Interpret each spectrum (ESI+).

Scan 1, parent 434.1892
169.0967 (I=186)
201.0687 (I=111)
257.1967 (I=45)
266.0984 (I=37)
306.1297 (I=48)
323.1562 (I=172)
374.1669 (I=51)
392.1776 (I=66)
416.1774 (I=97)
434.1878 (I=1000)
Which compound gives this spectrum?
Neutral losses: H2O to 416.1774, C2H2O to 392.1776, C2H4O2 to 374.1669. Formula candidates: C25H28N3O2S+ 0.62; C19H29N3NaO7+ 0.38. The first would be C25H27N3O2S as [M+H]+. If C25H28N3O2S+: assigned ions: 416.1774 C25H26N3OS+, 392.1776 C23H26N3OS+, 374.1669 C23H24N3S+, 323.1562 C20H23N2S+, 306.1297 C20H20NS+, 266.0984 C17H16NS+, 169.0967 C8H13N2O2+. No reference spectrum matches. Elutes at 95 s.

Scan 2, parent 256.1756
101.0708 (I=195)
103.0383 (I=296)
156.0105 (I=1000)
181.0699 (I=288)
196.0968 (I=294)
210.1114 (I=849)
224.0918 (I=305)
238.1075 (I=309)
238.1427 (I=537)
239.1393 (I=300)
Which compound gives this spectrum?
Best ion formula, uncertain: C10H26NO6+. This ion alone may not settle the call. Elutes at 105 s.

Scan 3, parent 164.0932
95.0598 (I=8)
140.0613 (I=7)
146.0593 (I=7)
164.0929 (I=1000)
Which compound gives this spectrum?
Likely formula C7H9N5 ([M+H]+, ion C7H10N5+). Elutes at 110 s.

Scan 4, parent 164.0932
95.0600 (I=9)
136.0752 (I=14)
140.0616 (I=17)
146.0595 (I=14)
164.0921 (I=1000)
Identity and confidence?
Composition C7H10N5+; not identified further. A better scan would help confirm this. Elutes at 112 s.

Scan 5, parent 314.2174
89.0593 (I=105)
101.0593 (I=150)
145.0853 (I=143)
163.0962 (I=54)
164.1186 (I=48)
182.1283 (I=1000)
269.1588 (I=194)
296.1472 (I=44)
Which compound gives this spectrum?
Best ion formula, uncertain: C13H32NO7+. A better scan would help confirm this. Elutes at 116 s.

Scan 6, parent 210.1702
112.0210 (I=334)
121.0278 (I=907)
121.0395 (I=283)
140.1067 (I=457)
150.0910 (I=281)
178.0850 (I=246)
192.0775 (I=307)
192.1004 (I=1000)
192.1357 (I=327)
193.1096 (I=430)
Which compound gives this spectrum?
Best ion formula, uncertain: C9H24NO4+. This ion alone may not settle the call. Elutes at 117 s.

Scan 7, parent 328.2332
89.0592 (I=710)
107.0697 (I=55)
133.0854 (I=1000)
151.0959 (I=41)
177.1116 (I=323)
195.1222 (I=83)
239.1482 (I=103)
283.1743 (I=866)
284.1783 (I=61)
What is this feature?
[M+NH4]+ of C14H30O7; best candidate, uncertain: CCOCCOCCOCCOCCOCCOCCO. Estimated probability 0.62. Elutes at 137 s.
Candidates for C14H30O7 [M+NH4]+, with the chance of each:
  62% CCOCCOCCOCCOCCOCCOCCO
  38% other
Peak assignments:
  89.0592 = C4H9O2+
  107.0697 = C4H11O3+
  133.0854 = C6H13O3+ (C8H21NO4 lost)
  151.0959 = C6H15O4+ (C8H19NO3 lost)
  177.1116 = C8H17O4+ (C6H17NO3 lost)
  195.1222 = C8H19O5+ (C6H15NO2 lost)
  239.1482 = C10H23O6+ (C4H11NO lost)
  283.1743 = C12H27O7+ (C2H7N lost)

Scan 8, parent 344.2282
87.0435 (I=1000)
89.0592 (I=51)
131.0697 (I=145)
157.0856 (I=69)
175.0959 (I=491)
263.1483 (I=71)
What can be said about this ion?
[M+NH4]+ of C14H30O8; best candidate, uncertain: heptaethylene glycol, OCCOCCOCCOCCOCCOCCOCCO. Estimated probability 0.67. Elutes at 142 s.
Candidates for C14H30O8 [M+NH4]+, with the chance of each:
  67% heptaethylene glycol, OCCOCCOCCOCCOCCOCCOCCO
  33% other
Peak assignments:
  87.0435 = C4H7O2+
  89.0592 = C4H9O2+
  131.0697 = C6H11O3+
  157.0856 = C8H13O3+ (C6H21NO5 lost)
  175.0959 = C8H15O4+ (C6H19NO4 lost)
  263.1483 = C12H23O6+ (C2H11NO2 lost)

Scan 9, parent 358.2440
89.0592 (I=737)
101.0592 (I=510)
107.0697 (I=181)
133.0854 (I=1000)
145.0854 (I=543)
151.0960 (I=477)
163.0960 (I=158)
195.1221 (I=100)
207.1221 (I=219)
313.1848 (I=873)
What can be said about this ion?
Likely formula C15H32O8 ([M+NH4]+, ion C15H36NO8+). Estimated probability 0.85. Elutes at 142 s.
Peak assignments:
  89.0592 = C4H9O2+
  101.0592 = C5H9O2+
  107.0697 = C4H11O3+
  133.0854 = C6H13O3+
  145.0854 = C7H13O3+
  151.0960 = C6H15O4+
  163.0960 = C7H15O4+ (C8H21NO4 lost)
  195.1221 = C8H19O5+ (C7H17NO3 lost)
  313.1848 = C13H29O8+ (C2H7N lost)

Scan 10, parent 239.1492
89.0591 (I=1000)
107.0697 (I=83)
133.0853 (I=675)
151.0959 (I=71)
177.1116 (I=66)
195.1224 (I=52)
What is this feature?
[M+H]+ of C10H22O6; best candidate, uncertain: pentaethylene glycol, OCCOCCOCCOCCOCCO. Class: Organooxygen compounds. Estimated probability 0.61. Elutes at 144 s.
Candidates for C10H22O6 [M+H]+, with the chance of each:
  61% pentaethylene glycol, OCCOCCOCCOCCOCCO
  39% other
Peak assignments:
  89.0591 = C4H9O2+ (C6H14O4 lost)
  107.0697 = C4H11O3+ (C6H12O3 lost)
  133.0853 = C6H13O3+ (C4H10O3 lost)
  151.0959 = C6H15O4+ (C4H8O2 lost)
  177.1116 = C8H17O4+ (C2H6O2 lost)
  195.1224 = C8H19O5+ (C2H4O lost)

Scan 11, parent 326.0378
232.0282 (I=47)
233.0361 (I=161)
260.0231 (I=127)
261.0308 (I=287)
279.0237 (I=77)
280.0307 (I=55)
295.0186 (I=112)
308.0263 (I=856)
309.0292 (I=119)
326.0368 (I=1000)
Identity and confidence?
[M+H]+ of C11H11N5O3S2, probably Urothion, CSc1c(C(O)CO)sc2nc3nc(N)[nH]c(=O)c3nc12. Estimated probability 0.77. Elutes at 148 s.
Candidates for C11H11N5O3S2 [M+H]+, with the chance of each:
  77% Urothion, CSc1c(C(O)CO)sc2nc3nc(N)[nH]c(=O)c3nc12
  23% other
Peak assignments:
  232.0282 = C9H6N5OS+ (C2H6O2S lost)
  260.0231 = C10H6N5O2S+ (CH6OS lost)
  261.0308 = C10H7N5O2S+•
  280.0307 = C10H10N5OS2+ (CH2O2 lost)
  295.0186 = C10H9N5O2S2+•
  308.0263 = C11H10N5O2S2+ (H2O lost)
  326.0368 = C11H12N5O3S2+ precursor

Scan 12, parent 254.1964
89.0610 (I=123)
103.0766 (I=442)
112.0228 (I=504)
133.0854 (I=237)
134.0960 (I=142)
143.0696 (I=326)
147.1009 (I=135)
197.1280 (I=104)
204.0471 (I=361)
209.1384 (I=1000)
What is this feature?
Best ion formula, uncertain: C11H28NO5+. A better scan would help confirm this. Estimated probability 0.76. Elutes at 152 s.
Peak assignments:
  133.0854 = C6H13O3+ (C5H15NO2 lost)
  209.1384 = C9H21O5+ (C2H7N lost)

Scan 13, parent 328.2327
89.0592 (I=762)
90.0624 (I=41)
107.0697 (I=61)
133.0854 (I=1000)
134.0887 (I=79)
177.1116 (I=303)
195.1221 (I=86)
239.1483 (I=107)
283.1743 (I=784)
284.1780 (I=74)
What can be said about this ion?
[M+NH4]+ of C14H30O7; best candidate, uncertain: CCOCCOCCOCCOCCOCCOCCO. Class: Organooxygen compounds. Estimated probability 0.62. Elutes at 157 s.
Candidates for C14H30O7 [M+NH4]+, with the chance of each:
  62% CCOCCOCCOCCOCCOCCOCCO
  38% other
Peak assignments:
  89.0592 = C4H9O2+
  107.0697 = C4H11O3+
  133.0854 = C6H13O3+ (C8H21NO4 lost)
  177.1116 = C8H17O4+ (C6H17NO3 lost)
  195.1221 = C8H19O5+ (C6H15NO2 lost)
  239.1483 = C10H23O6+ (C4H11NO lost)
  283.1743 = C12H27O7+ (C2H7N lost)

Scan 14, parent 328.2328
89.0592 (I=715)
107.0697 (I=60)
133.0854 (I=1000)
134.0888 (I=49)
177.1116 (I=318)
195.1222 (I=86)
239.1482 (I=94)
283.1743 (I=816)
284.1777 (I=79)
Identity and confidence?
[M+NH4]+ of C14H30O7; best candidate, uncertain: CCOCCOCCOCCOCCOCCOCCO. Class: Organooxygen compounds. Estimated probability 0.63. Elutes at 158 s.
Candidates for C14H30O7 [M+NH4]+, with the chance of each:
  63% CCOCCOCCOCCOCCOCCOCCO
  37% other
Peak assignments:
  89.0592 = C4H9O2+
  107.0697 = C4H11O3+
  133.0854 = C6H13O3+ (C8H21NO4 lost)
  177.1116 = C8H17O4+ (C6H17NO3 lost)
  195.1222 = C8H19O5+ (C6H15NO2 lost)
  239.1482 = C10H23O6+ (C4H11NO lost)
  283.1743 = C12H27O7+ (C2H7N lost)

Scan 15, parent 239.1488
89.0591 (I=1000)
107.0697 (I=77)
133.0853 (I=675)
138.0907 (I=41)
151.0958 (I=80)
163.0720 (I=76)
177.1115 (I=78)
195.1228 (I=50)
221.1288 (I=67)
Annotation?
[M+H]+ of C10H22O6; best candidate, uncertain: pentaethylene glycol, OCCOCCOCCOCCOCCO. Estimated probability 0.61. Elutes at 159 s.
Candidates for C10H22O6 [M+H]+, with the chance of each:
  61% pentaethylene glycol, OCCOCCOCCOCCOCCO
  39% other
Peak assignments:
  89.0591 = C4H9O2+ (C6H14O4 lost)
  107.0697 = C4H11O3+ (C6H12O3 lost)
  133.0853 = C6H13O3+ (C4H10O3 lost)
  151.0958 = C6H15O4+ (C4H8O2 lost)
  177.1115 = C8H17O4+ (C2H6O2 lost)

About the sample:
Source given for the study: environmental samples
Instrument: LTQ Orbitrap Elite
Sample: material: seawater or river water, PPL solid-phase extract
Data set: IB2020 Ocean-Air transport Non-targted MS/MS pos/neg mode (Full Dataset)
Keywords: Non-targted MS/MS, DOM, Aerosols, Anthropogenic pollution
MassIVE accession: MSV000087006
